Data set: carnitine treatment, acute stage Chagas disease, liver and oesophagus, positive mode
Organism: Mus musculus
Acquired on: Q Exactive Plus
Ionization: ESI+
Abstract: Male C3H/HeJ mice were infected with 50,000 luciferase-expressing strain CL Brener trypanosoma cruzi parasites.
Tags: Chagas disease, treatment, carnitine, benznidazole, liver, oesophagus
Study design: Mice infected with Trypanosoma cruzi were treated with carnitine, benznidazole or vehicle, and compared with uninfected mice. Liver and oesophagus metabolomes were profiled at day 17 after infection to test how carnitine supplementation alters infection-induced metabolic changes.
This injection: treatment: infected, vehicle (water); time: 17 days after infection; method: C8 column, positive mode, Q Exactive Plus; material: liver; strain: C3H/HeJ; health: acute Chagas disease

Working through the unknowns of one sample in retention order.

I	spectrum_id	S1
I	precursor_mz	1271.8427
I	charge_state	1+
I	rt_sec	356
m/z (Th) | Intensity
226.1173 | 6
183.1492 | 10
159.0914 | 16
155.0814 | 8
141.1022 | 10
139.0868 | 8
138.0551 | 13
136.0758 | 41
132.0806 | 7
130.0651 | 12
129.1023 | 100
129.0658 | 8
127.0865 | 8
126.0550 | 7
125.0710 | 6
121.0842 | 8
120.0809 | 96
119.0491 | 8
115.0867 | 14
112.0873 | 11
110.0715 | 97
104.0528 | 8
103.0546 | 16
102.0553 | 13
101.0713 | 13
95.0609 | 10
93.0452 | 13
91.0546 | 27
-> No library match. No formula scored well. Fragments with one fitting formula: 159.0914 C10H11N2+, 139.0868 C7H11N2O+, 138.0551 C7H8NO2+, 132.0806 C9H10N+, 130.0651 C9H8N+, 129.0658 C5H9N2O2+, 120.0809 C8H10N+, 115.0867 C5H11N2O+, 112.0873 C5H10N3+, 110.0715 C5H8N3+, 103.0546 C8H7+, 102.0553 C4H8NO2+, 101.0713 C4H9N2O+, 95.0609 C5H7N2+, 93.0452 C5H5N2+, 91.0546 C7H7+. Often a marker: 159.0914 (tryptophan immonium), 120.0809 (phenylalanine immonium), 110.0715 (histidine immonium); isomers are possible.

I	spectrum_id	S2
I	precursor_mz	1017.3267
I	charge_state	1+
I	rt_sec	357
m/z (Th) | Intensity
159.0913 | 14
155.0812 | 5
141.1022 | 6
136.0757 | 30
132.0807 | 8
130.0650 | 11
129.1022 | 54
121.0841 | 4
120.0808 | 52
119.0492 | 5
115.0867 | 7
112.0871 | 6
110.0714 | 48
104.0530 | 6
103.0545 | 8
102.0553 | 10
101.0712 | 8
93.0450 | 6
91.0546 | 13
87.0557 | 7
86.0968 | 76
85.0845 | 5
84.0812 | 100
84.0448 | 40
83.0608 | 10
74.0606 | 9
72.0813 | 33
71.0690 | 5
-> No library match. No formula scored well. Fragments with one fitting formula: 159.0913 C10H11N2+, 132.0807 C9H10N+, 130.0650 C9H8N+, 120.0808 C8H10N+, 115.0867 C5H11N2O+, 112.0871 C5H10N3+, 110.0714 C5H8N3+, 103.0545 C8H7+, 102.0553 C4H8NO2+, 101.0712 C4H9N2O+, 93.0450 C5H5N2+, 91.0546 C7H7+, 87.0557 C3H7N2O+, 86.0968 C5H12N+, 84.0812 C5H10N+, 84.0448 C4H6NO+, 83.0608 C4H7N2+, 74.0606 C3H8NO+, 72.0813 C4H10N+. Often a marker: 120.0808 (phenylalanine immonium), 110.0714 (histidine immonium), 86.0968 (leucine or isoleucine immonium); isomers are possible.

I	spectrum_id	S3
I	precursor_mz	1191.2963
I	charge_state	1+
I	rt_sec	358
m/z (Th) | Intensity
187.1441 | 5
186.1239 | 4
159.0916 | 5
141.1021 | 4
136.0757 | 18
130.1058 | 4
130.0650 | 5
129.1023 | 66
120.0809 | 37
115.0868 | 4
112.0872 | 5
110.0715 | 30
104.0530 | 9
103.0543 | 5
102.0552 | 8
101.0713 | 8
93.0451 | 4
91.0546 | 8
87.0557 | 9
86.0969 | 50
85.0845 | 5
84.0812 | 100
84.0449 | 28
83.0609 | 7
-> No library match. No formula scored well. Fragments with one fitting formula: 159.0916 C10H11N2+, 130.0650 C9H8N+, 120.0809 C8H10N+, 110.0715 C5H8N3+, 102.0552 C4H8NO2+, 101.0713 C4H9N2O+, 91.0546 C7H7+, 87.0557 C3H7N2O+, 86.0969 C5H12N+, 84.0812 C5H10N+, 84.0449 C4H6NO+, 83.0609 C4H7N2+. Often a marker: 120.0809 (phenylalanine immonium), 110.0715 (histidine immonium), 86.0969 (leucine or isoleucine immonium); isomers are possible.

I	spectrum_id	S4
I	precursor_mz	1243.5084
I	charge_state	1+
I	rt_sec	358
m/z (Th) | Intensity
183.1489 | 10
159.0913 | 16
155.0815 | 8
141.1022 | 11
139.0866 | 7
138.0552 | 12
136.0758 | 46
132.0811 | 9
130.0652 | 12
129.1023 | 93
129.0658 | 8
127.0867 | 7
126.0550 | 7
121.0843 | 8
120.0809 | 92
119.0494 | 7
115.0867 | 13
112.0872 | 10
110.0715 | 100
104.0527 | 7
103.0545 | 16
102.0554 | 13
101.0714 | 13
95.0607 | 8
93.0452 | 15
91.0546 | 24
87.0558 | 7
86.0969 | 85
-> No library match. No formula scored well. Fragments with one fitting formula: 159.0913 C10H11N2+, 138.0552 C7H8NO2+, 132.0811 C9H10N+, 130.0652 C9H8N+, 129.0658 C5H9N2O2+, 120.0809 C8H10N+, 115.0867 C5H11N2O+, 112.0872 C5H10N3+, 110.0715 C5H8N3+, 103.0545 C8H7+, 102.0554 C4H8NO2+, 101.0714 C4H9N2O+, 95.0607 C5H7N2+, 93.0452 C5H5N2+, 91.0546 C7H7+, 87.0558 C3H7N2O+, 86.0969 C5H12N+. Often a marker: 159.0913 (tryptophan immonium), 120.0809 (phenylalanine immonium), 110.0715 (histidine immonium); isomers are possible.

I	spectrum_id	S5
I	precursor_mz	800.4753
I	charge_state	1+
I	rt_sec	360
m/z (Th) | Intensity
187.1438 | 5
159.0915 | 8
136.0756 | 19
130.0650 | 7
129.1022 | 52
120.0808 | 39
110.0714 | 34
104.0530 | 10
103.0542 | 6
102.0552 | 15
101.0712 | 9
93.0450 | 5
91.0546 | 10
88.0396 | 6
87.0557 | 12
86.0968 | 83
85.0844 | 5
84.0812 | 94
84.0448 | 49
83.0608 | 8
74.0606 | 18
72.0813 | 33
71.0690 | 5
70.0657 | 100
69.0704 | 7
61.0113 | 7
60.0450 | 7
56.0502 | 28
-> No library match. No formula scored well. Fragments with one fitting formula: 159.0915 C10H11N2+, 130.0650 C9H8N+, 120.0808 C8H10N+, 110.0714 C5H8N3+, 103.0542 C8H7+, 102.0552 C4H8NO2+, 101.0712 C4H9N2O+, 91.0546 C7H7+, 88.0396 C3H6NO2+, 87.0557 C3H7N2O+, 86.0968 C5H12N+, 84.0812 C5H10N+, 84.0448 C4H6NO+, 83.0608 C4H7N2+, 74.0606 C3H8NO+, 72.0813 C4H10N+, 70.0657 C4H8N+, 69.0704 C5H9+, 60.0450 C2H6NO+, 56.0502 C3H6N+. Often a marker: 120.0808 (phenylalanine immonium), 110.0714 (histidine immonium), 84.0812 (lysine or pipecolate immonium); isomers are possible.

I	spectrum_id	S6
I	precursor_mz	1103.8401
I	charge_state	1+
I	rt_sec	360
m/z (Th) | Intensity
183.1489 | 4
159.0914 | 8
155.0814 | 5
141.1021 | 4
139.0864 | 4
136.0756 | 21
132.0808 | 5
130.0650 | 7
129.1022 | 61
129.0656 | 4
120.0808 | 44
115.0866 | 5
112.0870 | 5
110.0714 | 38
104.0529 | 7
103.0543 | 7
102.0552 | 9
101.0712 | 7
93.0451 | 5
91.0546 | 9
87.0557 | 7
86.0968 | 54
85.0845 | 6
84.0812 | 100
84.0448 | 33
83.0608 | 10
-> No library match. No formula scored well. Fragments with one fitting formula: 159.0914 C10H11N2+, 130.0650 C9H8N+, 120.0808 C8H10N+, 112.0870 C5H10N3+, 110.0714 C5H8N3+, 103.0543 C8H7+, 102.0552 C4H8NO2+, 101.0712 C4H9N2O+, 91.0546 C7H7+, 87.0557 C3H7N2O+, 86.0968 C5H12N+, 84.0812 C5H10N+, 84.0448 C4H6NO+, 83.0608 C4H7N2+. Often a marker: 120.0808 (phenylalanine immonium), 110.0714 (histidine immonium), 86.0968 (leucine or isoleucine immonium); isomers are possible.

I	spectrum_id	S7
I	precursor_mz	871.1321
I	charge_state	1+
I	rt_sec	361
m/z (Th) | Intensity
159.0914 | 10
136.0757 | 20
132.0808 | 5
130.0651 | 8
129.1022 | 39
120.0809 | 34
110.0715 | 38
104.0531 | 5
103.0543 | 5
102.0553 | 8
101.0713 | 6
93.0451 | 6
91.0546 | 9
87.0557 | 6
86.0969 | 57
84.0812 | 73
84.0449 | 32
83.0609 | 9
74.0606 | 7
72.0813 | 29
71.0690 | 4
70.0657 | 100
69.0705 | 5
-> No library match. No formula scored well. Fragments with one fitting formula: 159.0914 C10H11N2+, 132.0808 C9H10N+, 130.0651 C9H8N+, 120.0809 C8H10N+, 110.0715 C5H8N3+, 102.0553 C4H8NO2+, 101.0713 C4H9N2O+, 93.0451 C5H5N2+, 91.0546 C7H7+, 87.0557 C3H7N2O+, 86.0969 C5H12N+, 84.0812 C5H10N+, 84.0449 C4H6NO+, 83.0609 C4H7N2+, 74.0606 C3H8NO+, 72.0813 C4H10N+, 70.0657 C4H8N+, 69.0705 C5H9+. Often a marker: 120.0809 (phenylalanine immonium), 110.0715 (histidine immonium), 86.0969 (leucine or isoleucine immonium); isomers are possible.

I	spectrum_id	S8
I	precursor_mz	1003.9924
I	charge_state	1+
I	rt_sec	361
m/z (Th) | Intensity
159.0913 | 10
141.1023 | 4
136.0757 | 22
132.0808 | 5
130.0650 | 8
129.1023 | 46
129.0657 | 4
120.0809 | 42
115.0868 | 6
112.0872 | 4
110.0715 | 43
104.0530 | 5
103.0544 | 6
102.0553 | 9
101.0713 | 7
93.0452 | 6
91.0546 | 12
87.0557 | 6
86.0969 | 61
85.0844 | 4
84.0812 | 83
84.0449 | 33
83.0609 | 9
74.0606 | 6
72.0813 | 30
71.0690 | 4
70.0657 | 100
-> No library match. No formula scored well. Fragments with one fitting formula: 159.0913 C10H11N2+, 132.0808 C9H10N+, 130.0650 C9H8N+, 120.0809 C8H10N+, 115.0868 C5H11N2O+, 110.0715 C5H8N3+, 103.0544 C8H7+, 102.0553 C4H8NO2+, 101.0713 C4H9N2O+, 93.0452 C5H5N2+, 91.0546 C7H7+, 87.0557 C3H7N2O+, 86.0969 C5H12N+, 84.0812 C5H10N+, 84.0449 C4H6NO+, 83.0609 C4H7N2+, 74.0606 C3H8NO+, 72.0813 C4H10N+, 70.0657 C4H8N+. Often a marker: 120.0809 (phenylalanine immonium), 110.0715 (histidine immonium), 86.0969 (leucine or isoleucine immonium); isomers are possible.

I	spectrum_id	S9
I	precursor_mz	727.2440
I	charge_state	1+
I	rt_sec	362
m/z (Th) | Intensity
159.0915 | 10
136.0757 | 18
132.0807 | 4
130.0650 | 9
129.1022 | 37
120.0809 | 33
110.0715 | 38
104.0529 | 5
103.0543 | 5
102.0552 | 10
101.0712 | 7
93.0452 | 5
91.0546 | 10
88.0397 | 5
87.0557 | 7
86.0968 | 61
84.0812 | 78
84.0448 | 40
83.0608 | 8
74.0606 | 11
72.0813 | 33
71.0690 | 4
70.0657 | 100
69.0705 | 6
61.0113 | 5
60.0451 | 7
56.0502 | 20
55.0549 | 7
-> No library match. No formula scored well. Fragments with one fitting formula: 159.0915 C10H11N2+, 130.0650 C9H8N+, 120.0809 C8H10N+, 110.0715 C5H8N3+, 103.0543 C8H7+, 102.0552 C4H8NO2+, 101.0712 C4H9N2O+, 91.0546 C7H7+, 87.0557 C3H7N2O+, 86.0968 C5H12N+, 84.0812 C5H10N+, 84.0448 C4H6NO+, 83.0608 C4H7N2+, 74.0606 C3H8NO+, 72.0813 C4H10N+, 70.0657 C4H8N+, 69.0705 C5H9+, 60.0451 C2H6NO+, 56.0502 C3H6N+, 55.0549 C4H7+. Often a marker: 120.0809 (phenylalanine immonium), 110.0715 (histidine immonium), 86.0968 (leucine or isoleucine immonium); isomers are possible.

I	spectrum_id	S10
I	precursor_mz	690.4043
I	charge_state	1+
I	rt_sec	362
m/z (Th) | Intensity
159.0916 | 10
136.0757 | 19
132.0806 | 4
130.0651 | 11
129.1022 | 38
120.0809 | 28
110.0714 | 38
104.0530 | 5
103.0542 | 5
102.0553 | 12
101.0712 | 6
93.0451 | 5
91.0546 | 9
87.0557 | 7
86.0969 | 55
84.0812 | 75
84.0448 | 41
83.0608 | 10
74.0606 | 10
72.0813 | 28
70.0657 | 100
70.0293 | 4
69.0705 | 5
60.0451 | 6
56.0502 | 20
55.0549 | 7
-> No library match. No formula scored well. Fragments with one fitting formula: 159.0916 C10H11N2+, 130.0651 C9H8N+, 120.0809 C8H10N+, 110.0714 C5H8N3+, 102.0553 C4H8NO2+, 101.0712 C4H9N2O+, 91.0546 C7H7+, 87.0557 C3H7N2O+, 86.0969 C5H12N+, 84.0812 C5H10N+, 84.0448 C4H6NO+, 83.0608 C4H7N2+, 74.0606 C3H8NO+, 72.0813 C4H10N+, 70.0657 C4H8N+, 60.0451 C2H6NO+, 56.0502 C3H6N+, 55.0549 C4H7+. Often a marker: 120.0809 (phenylalanine immonium), 110.0714 (histidine immonium), 86.0969 (leucine or isoleucine immonium); isomers are possible.

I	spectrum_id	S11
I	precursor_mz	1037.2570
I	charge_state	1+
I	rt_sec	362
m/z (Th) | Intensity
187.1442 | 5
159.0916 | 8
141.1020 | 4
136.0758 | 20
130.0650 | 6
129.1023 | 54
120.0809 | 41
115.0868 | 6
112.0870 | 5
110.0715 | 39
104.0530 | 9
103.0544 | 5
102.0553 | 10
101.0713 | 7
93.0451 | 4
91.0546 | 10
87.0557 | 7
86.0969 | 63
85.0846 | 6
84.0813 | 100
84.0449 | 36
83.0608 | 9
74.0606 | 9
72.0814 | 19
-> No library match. No formula scored well. Fragments with one fitting formula: 159.0916 C10H11N2+, 130.0650 C9H8N+, 120.0809 C8H10N+, 115.0868 C5H11N2O+, 110.0715 C5H8N3+, 103.0544 C8H7+, 102.0553 C4H8NO2+, 101.0713 C4H9N2O+, 91.0546 C7H7+, 87.0557 C3H7N2O+, 86.0969 C5H12N+, 84.0813 C5H10N+, 84.0449 C4H6NO+, 83.0608 C4H7N2+, 74.0606 C3H8NO+, 72.0814 C4H10N+. Often a marker: 120.0809 (phenylalanine immonium), 110.0715 (histidine immonium), 86.0969 (leucine or isoleucine immonium); isomers are possible.

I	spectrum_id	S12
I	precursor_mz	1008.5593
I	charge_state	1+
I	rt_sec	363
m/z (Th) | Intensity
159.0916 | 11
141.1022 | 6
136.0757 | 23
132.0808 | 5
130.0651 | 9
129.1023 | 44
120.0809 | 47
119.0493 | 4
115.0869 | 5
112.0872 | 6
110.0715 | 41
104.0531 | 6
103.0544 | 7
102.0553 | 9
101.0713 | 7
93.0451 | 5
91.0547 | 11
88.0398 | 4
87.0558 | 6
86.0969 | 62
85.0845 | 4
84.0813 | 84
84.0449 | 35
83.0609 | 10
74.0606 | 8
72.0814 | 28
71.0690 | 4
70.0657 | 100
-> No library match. No formula scored well. Fragments with one fitting formula: 159.0916 C10H11N2+, 132.0808 C9H10N+, 130.0651 C9H8N+, 120.0809 C8H10N+, 112.0872 C5H10N3+, 110.0715 C5H8N3+, 103.0544 C8H7+, 102.0553 C4H8NO2+, 101.0713 C4H9N2O+, 93.0451 C5H5N2+, 91.0547 C7H7+, 87.0558 C3H7N2O+, 86.0969 C5H12N+, 84.0813 C5H10N+, 84.0449 C4H6NO+, 83.0609 C4H7N2+, 74.0606 C3H8NO+, 72.0814 C4H10N+, 70.0657 C4H8N+. Often a marker: 120.0809 (phenylalanine immonium), 110.0715 (histidine immonium), 86.0969 (leucine or isoleucine immonium); isomers are possible.

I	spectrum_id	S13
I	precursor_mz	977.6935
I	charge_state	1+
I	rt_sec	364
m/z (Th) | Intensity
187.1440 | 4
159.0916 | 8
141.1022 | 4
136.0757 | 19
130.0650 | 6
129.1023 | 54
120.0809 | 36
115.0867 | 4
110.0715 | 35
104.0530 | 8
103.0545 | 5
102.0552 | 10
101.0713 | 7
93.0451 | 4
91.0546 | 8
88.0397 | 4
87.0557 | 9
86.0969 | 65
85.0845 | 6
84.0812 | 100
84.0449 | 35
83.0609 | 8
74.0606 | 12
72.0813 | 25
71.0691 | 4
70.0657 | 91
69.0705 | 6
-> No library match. No formula scored well. Fragments with one fitting formula: 159.0916 C10H11N2+, 130.0650 C9H8N+, 120.0809 C8H10N+, 110.0715 C5H8N3+, 102.0552 C4H8NO2+, 101.0713 C4H9N2O+, 91.0546 C7H7+, 87.0557 C3H7N2O+, 86.0969 C5H12N+, 84.0812 C5H10N+, 84.0449 C4H6NO+, 83.0609 C4H7N2+, 74.0606 C3H8NO+, 72.0813 C4H10N+, 70.0657 C4H8N+, 69.0705 C5H9+. Often a marker: 120.0809 (phenylalanine immonium), 110.0715 (histidine immonium), 86.0969 (leucine or isoleucine immonium); isomers are possible.

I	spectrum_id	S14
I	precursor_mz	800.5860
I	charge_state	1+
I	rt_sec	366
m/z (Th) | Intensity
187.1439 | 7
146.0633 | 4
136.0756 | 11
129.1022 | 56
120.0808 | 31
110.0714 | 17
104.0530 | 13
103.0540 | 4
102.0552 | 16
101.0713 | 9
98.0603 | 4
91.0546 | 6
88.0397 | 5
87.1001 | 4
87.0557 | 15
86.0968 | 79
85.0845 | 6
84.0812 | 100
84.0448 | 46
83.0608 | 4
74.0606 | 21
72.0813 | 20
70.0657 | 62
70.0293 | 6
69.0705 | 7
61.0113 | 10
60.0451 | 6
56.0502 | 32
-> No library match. No formula scored well. Fragments with one fitting formula: 120.0808 C8H10N+, 110.0714 C5H8N3+, 102.0552 C4H8NO2+, 101.0713 C4H9N2O+, 91.0546 C7H7+, 87.0557 C3H7N2O+, 86.0968 C5H12N+, 84.0812 C5H10N+, 84.0448 C4H6NO+, 74.0606 C3H8NO+, 72.0813 C4H10N+, 70.0657 C4H8N+, 70.0293 C3H4NO+, 69.0705 C5H9+, 60.0451 C2H6NO+, 56.0502 C3H6N+. Often a marker: 120.0808 (phenylalanine immonium), 110.0714 (histidine immonium), 86.0968 (leucine or isoleucine immonium); isomers are possible.

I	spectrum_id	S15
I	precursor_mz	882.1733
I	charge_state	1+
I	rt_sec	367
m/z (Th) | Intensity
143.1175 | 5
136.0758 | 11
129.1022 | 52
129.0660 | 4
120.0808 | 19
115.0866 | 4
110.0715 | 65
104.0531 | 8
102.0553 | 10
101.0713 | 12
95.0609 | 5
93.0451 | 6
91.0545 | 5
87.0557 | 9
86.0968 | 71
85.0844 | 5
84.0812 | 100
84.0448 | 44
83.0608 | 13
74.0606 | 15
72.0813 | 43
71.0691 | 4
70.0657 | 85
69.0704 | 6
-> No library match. No formula scored well. Fragments with one fitting formula: 136.0758 C8H10NO+, 120.0808 C8H10N+, 110.0715 C5H8N3+, 102.0553 C4H8NO2+, 101.0713 C4H9N2O+, 93.0451 C5H5N2+, 87.0557 C3H7N2O+, 86.0968 C5H12N+, 84.0812 C5H10N+, 84.0448 C4H6NO+, 83.0608 C4H7N2+, 74.0606 C3H8NO+, 72.0813 C4H10N+, 70.0657 C4H8N+, 69.0704 C5H9+. Often a marker: 120.0808 (phenylalanine immonium), 110.0715 (histidine immonium), 86.0968 (leucine or isoleucine immonium); isomers are possible.

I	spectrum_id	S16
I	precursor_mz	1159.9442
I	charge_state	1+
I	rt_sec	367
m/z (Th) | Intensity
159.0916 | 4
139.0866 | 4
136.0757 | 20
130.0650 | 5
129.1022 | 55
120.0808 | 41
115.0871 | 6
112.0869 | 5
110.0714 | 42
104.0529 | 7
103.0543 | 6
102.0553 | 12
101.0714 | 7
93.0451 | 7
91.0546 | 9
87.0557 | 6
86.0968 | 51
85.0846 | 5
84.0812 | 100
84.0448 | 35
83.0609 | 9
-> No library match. No formula scored well. Fragments with one fitting formula: 130.0650 C9H8N+, 120.0808 C8H10N+, 115.0871 C5H11N2O+, 110.0714 C5H8N3+, 103.0543 C8H7+, 102.0553 C4H8NO2+, 101.0714 C4H9N2O+, 93.0451 C5H5N2+, 91.0546 C7H7+, 87.0557 C3H7N2O+, 86.0968 C5H12N+, 84.0812 C5H10N+, 84.0448 C4H6NO+, 83.0609 C4H7N2+. Often a marker: 120.0808 (phenylalanine immonium), 110.0714 (histidine immonium), 86.0968 (leucine or isoleucine immonium); isomers are possible.

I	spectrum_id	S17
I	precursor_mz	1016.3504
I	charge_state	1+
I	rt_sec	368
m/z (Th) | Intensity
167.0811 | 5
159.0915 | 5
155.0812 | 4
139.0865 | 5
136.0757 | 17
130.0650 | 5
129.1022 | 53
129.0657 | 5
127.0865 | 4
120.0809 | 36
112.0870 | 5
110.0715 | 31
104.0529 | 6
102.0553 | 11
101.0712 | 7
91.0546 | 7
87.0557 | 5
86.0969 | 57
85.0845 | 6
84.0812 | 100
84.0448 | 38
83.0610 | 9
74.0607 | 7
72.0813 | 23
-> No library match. No formula scored well. Fragments with one fitting formula: 129.0657 C5H9N2O2+, 120.0809 C8H10N+, 110.0715 C5H8N3+, 102.0553 C4H8NO2+, 101.0712 C4H9N2O+, 91.0546 C7H7+, 87.0557 C3H7N2O+, 86.0969 C5H12N+, 84.0812 C5H10N+, 84.0448 C4H6NO+, 83.0610 C4H7N2+, 74.0607 C3H8NO+, 72.0813 C4H10N+. Often a marker: 120.0809 (phenylalanine immonium), 110.0715 (histidine immonium), 86.0969 (leucine or isoleucine immonium); isomers are possible.

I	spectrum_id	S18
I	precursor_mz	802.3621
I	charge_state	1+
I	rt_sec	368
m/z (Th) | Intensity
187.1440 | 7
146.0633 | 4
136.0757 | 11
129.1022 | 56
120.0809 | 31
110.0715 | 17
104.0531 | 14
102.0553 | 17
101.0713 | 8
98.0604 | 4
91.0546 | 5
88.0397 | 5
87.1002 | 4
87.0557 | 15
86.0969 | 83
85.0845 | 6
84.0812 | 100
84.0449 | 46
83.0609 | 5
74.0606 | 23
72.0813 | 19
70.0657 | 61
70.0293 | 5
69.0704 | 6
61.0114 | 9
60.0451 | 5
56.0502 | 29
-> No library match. No formula scored well. Fragments with one fitting formula: 120.0809 C8H10N+, 110.0715 C5H8N3+, 102.0553 C4H8NO2+, 101.0713 C4H9N2O+, 91.0546 C7H7+, 88.0397 C3H6NO2+, 87.0557 C3H7N2O+, 86.0969 C5H12N+, 84.0812 C5H10N+, 84.0449 C4H6NO+, 74.0606 C3H8NO+, 72.0813 C4H10N+, 70.0657 C4H8N+, 70.0293 C3H4NO+, 69.0704 C5H9+, 56.0502 C3H6N+. Often a marker: 120.0809 (phenylalanine immonium), 110.0715 (histidine immonium), 86.0969 (leucine or isoleucine immonium); isomers are possible.

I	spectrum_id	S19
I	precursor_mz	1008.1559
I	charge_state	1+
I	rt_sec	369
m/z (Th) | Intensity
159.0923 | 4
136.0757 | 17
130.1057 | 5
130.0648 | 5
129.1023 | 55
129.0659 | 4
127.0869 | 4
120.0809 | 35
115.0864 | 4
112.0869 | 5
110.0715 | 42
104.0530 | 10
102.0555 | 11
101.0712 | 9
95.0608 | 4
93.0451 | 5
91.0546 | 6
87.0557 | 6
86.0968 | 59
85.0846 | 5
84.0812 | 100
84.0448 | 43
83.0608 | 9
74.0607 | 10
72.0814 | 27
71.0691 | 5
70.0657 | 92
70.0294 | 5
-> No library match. No formula scored well. Fragments with one fitting formula: 130.0648 C9H8N+, 120.0809 C8H10N+, 112.0869 C5H10N3+, 110.0715 C5H8N3+, 102.0555 C4H8NO2+, 101.0712 C4H9N2O+, 91.0546 C7H7+, 87.0557 C3H7N2O+, 86.0968 C5H12N+, 84.0812 C5H10N+, 84.0448 C4H6NO+, 83.0608 C4H7N2+, 74.0607 C3H8NO+, 72.0814 C4H10N+, 70.0657 C4H8N+. Often a marker: 120.0809 (phenylalanine immonium), 110.0715 (histidine immonium), 86.0968 (leucine or isoleucine immonium); isomers are possible.
